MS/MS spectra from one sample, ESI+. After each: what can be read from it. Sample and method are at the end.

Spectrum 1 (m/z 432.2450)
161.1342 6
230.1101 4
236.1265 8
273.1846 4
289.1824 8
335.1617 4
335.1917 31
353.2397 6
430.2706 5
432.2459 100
Tentative composition C21H35N3NaO5+. A better scan would help confirm this. Elutes at 4.2 min.

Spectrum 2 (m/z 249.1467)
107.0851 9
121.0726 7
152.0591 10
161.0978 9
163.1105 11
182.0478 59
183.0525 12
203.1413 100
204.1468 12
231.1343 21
Precursor loses H2O to 231.1343, CH2O2 to 203.1413. Likely formula C15H20O3 ([M+H]+, ion C15H21O3+). Elutes at 4.4 min.

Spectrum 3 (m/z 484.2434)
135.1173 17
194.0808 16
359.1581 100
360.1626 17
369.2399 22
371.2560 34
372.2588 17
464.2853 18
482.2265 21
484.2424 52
Likely formula C26H33N3O6 ([M+H]+, ion C26H34N3O6+). A better scan would help confirm this. Elutes at 4.5 min.

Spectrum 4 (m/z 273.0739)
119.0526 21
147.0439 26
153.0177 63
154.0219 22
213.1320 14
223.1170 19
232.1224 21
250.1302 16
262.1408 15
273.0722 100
Fragments: 153.0177 C7H5O4+, 147.0439 C9H7O2+. Tentative composition C15H13O5+. Elutes at 4.2 min.

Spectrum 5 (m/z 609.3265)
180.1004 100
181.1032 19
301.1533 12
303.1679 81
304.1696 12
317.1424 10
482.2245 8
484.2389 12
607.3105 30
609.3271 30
Likely formula C33H44N4O7 ([M+H]+, ion C33H45N4O7+). Likely class: Tetrapyrroles and derivatives. Elutes at 4.4 min.
Structure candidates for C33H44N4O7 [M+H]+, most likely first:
  CCC1=C(C)C(Cc2[nH]c(Cc3[nH]c(CC4NC(=O)C(C)=C4CCO)c(C)c3CCC(=O)O)c(CCC(=O)O)c2C)NC1=O 0.30
  CC=C1C(=O)NC(Cc2[nH]c(Cc3[nH]c(=CC4NC(=O)C(C)C4CC)c(=CO)c3CCC(=O)O)c(CCC(=O)O)c2C)C1C 0.04
  CCC1C(=O)NC(Cc2[nH]c(Cc3[nH]c(C=C4NC(=O)C(C)C4CC)c(C)c3CCC(=O)O)c(CCC(=O)O)c2C)C1=CO 0.04
  not listed 0.62

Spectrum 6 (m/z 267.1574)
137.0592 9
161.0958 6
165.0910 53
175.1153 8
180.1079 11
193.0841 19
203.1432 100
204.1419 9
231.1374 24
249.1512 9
Precursor loses 2 H2O to 231.1374, CH2O2 + H2O to 203.1432. Tentative composition C15H23O4+. A better scan would help confirm this. Elutes at 4.4 min.

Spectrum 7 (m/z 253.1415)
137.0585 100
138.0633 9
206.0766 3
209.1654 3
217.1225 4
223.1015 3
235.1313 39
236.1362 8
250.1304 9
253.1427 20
Precursor loses H2O to 235.1313. Tentative composition C14H21O4+. A better scan would help confirm this. Elutes at 4.2 min.

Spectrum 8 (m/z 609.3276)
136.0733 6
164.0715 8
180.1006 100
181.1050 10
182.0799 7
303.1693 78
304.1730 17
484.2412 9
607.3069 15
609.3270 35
Likely formula C33H44N4O7 ([M+H]+, ion C33H45N4O7+). Elutes at 4.4 min.
Structure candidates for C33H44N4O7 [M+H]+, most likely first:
  CCC1=C(C)C(Cc2[nH]c(Cc3[nH]c(CC4NC(=O)C(C)=C4CCO)c(C)c3CCC(=O)O)c(CCC(=O)O)c2C)NC1=O 0.30
  CC=C1C(=O)NC(Cc2[nH]c(Cc3[nH]c(=CC4NC(=O)C(C)C4CC)c(=CO)c3CCC(=O)O)c(CCC(=O)O)c2C)C1C 0.04
  CCC1C(=O)NC(Cc2[nH]c(Cc3[nH]c(C=C4NC(=O)C(C)C4CC)c(C)c3CCC(=O)O)c(CCC(=O)O)c2C)C1=CO 0.04
  not listed 0.62

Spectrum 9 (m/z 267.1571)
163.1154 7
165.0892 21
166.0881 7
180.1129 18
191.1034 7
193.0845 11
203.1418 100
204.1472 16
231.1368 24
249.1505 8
Precursor loses 2 H2O to 231.1368, CH2O2 + H2O to 203.1418. Likely formula C15H22O4 ([M+H]+, ion C15H23O4+). Elutes at 4.4 min.

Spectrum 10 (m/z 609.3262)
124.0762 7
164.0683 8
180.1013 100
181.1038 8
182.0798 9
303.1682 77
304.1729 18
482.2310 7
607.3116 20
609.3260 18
Assigned ions: 303.1682 C17H23N2O3+, 182.0798 C9H12NO3+, 180.1013 C10H14NO2+, 124.0762 C7H10NO+. Likely formula C33H44N4O7 ([M+H]+, ion C33H45N4O7+). Likely class: Tetrapyrroles and derivatives. Elutes at 4.4 min.
Structure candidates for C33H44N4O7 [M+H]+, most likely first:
  CCC1=C(C)C(Cc2[nH]c(Cc3[nH]c(CC4NC(=O)C(C)=C4CCO)c(C)c3CCC(=O)O)c(CCC(=O)O)c2C)NC1=O 0.30
  CC=C1C(=O)NC(Cc2[nH]c(Cc3[nH]c(=CC4NC(=O)C(C)C4CC)c(=CO)c3CCC(=O)O)c(CCC(=O)O)c2C)C1C 0.04
  CCC1C(=O)NC(Cc2[nH]c(Cc3[nH]c(C=C4NC(=O)C(C)C4CC)c(C)c3CCC(=O)O)c(CCC(=O)O)c2C)C1=CO 0.04
  not listed 0.62

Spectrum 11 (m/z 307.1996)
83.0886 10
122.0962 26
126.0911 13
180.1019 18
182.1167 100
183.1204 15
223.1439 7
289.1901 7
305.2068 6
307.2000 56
Likely formula C17H26N2O3 ([M+H]+, ion C17H27N2O3+). A better scan would help confirm this. Elutes at 4.3 min.

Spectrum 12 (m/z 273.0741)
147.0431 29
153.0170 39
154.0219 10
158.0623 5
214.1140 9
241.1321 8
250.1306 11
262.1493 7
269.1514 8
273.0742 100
Assigned ions: 153.0170 C7H5O4+, 147.0431 C9H7O2+. Likely formula C15H12O5 ([M+H]+, ion C15H13O5+). Elutes at 4.2 min.

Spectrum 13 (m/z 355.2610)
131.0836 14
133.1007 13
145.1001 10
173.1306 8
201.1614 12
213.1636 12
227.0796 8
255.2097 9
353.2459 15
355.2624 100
Main product ions: 213.1636 C16H21+, 201.1614 C15H21+, 133.1007 C10H13+, 131.0836 C10H11+. Tentative composition C24H35O2+. Elutes at 4.3 min.

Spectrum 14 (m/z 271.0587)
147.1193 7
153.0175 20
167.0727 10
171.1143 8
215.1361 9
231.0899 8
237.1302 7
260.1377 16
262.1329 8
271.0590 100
Tentative composition C15H11O5+. Elutes at 4.3 min.

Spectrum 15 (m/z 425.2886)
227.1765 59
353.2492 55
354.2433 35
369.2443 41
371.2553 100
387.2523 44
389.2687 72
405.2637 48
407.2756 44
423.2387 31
Precursor loses H2O to 407.2756, 2 H2O to 389.2687, 3 H2O to 371.2553. Tentative composition C24H41O6+. Elutes at 4.5 min.

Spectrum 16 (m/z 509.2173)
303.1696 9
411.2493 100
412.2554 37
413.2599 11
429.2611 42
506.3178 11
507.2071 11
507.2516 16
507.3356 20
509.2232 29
Precursor loses SO3 to 429.2611. Assigned ions: 429.2611 C24H38NaO5+, 411.2493 C24H36NaO4+, 303.1696 C22H23O+. Likely formula C24H38O8S ([M+Na]+, ion C24H38NaO8S+). Likely class: Steroids and steroid derivatives. Elutes at 4.5 min.
Structure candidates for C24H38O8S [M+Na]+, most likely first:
  CC(CCC(=O)O)C1CCC2C3C(OS(=O)(=O)O)CC4CC(=O)CCC4(C)C3CC(O)C12C 0.05
  CC(CCC(=O)O)C1CCC2C3C(O)CC4CC(OS(=O)(=O)O)CCC4(C)C3CC(=O)C12C (in silico) 0.05
  CC(CCC(=O)O)C1CCC2C3C(=O)CC4CC(OS(=O)(=O)O)CCC4(C)C3CC(O)C12C (in silico) 0.05
  not listed 0.85

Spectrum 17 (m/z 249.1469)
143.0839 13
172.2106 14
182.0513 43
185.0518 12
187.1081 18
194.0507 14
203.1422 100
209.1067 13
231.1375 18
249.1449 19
Precursor loses H2O to 231.1375, CH2O2 to 203.1422. Assigned ions: 231.1375 C15H19O2+, 203.1422 C14H19O+, 143.0839 C11H11+. Likely formula C15H20O3 ([M+H]+, ion C15H21O3+). Elutes at 4.4 min.

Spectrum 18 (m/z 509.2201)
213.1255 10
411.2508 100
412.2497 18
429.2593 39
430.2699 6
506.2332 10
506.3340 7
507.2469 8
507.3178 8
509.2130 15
Likely formula C24H38O8S ([M+Na]+, ion C24H38NaO8S+). A better scan would help confirm this. Elutes at 4.5 min.

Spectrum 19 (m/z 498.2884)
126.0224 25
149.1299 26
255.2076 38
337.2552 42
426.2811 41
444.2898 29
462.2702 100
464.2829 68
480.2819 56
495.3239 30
Precursor loses 2 H2O to 462.2702. The ion is C26H44NO6S+. A better scan would help confirm this. Elutes at 4.5 min.

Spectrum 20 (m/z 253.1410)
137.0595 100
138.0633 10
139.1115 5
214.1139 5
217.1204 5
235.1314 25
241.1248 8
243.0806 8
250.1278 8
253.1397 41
Precursor loses H2O to 235.1314. Tentative composition C14H21O4+. A better scan would help confirm this. Elutes at 4.2 min.

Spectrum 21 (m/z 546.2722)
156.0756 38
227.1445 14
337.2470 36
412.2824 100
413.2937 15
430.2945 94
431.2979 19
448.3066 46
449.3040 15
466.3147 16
Precursor loses SO3 to 466.3147. Tentative composition C26H44NO9S+. Likely class: Steroids and steroid derivatives. Elutes at 4.2 min.
Structure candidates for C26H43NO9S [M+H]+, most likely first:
  CC(CCC(=O)NCC(=O)O)C1CCC2C3C(OS(=O)(=O)O)CC4CC(O)CCC4(C)C3CC(O)C12C 0.15
  CC(CCC(=O)NCC(=O)O)C1CCC2C3C(O)CC4CC(OS(=O)(=O)O)CCC4(C)C3CC(O)C12C 0.06
  Cholane glycine derivative, CC(CCC(=O)NCC(=O)O)C1CCC2C3C(O)CC4CC(O)CCC4(C)C3CC(OS(=O)(=O)O)C12C 0.03
  not listed 0.76

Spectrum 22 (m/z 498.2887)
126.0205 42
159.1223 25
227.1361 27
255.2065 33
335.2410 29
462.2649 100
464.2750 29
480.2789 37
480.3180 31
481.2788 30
Precursor loses H2O to 480.2789, 2 H2O to 462.2649. Tentative composition C26H44NO6S+. Likely class: Steroids and steroid derivatives. Elutes at 4.5 min.

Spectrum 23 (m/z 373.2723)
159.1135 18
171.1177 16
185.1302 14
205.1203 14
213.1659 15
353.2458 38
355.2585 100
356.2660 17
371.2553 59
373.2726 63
The ion is C24H37O3+. Elutes at 4.4 min.

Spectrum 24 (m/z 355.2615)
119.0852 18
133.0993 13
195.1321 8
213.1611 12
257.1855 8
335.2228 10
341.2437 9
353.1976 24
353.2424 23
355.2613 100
Small ions: 119.0852 C9H11+. Elutes at 4.3 min.

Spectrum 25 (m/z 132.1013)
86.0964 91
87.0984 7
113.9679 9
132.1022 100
Precursor loses CH2O2 to 86.0964. [M+H]+ of C6H13NO2; a weak lead is Leucine, CC(C)CC(N)C(=O)O or something close to it. Elutes at 4.2 min.
Structure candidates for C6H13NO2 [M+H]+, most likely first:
  Leucine, CC(C)CC(N)C(=O)O 0.61
  Isoleucine, CCC(C)C(N)C(=O)O 0.07
  not listed 0.32

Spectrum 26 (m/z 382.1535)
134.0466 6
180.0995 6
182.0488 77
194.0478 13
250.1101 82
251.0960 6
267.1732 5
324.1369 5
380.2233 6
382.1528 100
Precursor loses C5H8O4 to 250.1101. Likely formula C16H23N5O4S ([M+H]+, ion C16H24N5O4S+). Likely class: Purine nucleosides. Elutes at 4.5 min.
Structure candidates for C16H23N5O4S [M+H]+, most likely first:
  CSc1nc(NCC=C(C)C)c2ncn(C3OC(CO)C(O)C3O)c2n1 0.43
  C=C(C)CCNc1nc(SC)nc2c1ncn2C1OC(CO)C(O)C1O 0.06
  CSc1nc2c(NCC=C(C)C)ncnc2n1C1OC(CO)C(O)C1O 0.05
  CSc1nc(NC=CC(C)C)c2ncn(C3OC(CO)C(O)C3O)c2n1 0.03
  not listed 0.43

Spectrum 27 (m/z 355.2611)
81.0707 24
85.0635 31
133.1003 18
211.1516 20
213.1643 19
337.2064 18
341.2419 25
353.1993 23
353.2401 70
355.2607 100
Fragments: 85.0635 C5H9O+, 81.0707 C6H9+. Tentative composition C24H35O2+. Much of the strong signal is not assigned to this ion. Elutes at 4.4 min.

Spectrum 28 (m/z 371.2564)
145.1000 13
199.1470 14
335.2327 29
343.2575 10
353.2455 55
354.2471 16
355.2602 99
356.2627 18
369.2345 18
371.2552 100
Precursor loses H2O to 353.2455, 2 H2O to 335.2327. Main product ions: 353.2455 C24H33O2+, 335.2327 C24H31O+, 199.1470 C15H19+, 145.1000 C11H13+. Likely formula C24H38O5 ([M+H-2H2O]+, ion C24H35O3+). Elutes at 4.4 min.

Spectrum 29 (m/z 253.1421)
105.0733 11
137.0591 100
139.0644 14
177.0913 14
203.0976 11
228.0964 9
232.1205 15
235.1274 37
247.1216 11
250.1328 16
Tentative composition C14H21O4+. Elutes at 4.2 min.

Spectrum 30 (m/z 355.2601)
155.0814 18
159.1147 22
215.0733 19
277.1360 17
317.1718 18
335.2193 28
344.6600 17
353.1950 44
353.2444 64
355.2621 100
The ion is C24H35O2+. A better scan would help confirm this. Elutes at 4.4 min.

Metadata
Species: Mus musculus
Mass spectrometer: maXis
Sample metadata: extract: ethanol-water (9:1); treatment: high-fat diet; material: feces; strain: FVB; method: reverse phase C18, ESI positive, maXis Impact HD; genotype: Iga knockout; antibiotics: none; health: FVB, NASH driven HCC, no IgA; time: 5 months
Dataset: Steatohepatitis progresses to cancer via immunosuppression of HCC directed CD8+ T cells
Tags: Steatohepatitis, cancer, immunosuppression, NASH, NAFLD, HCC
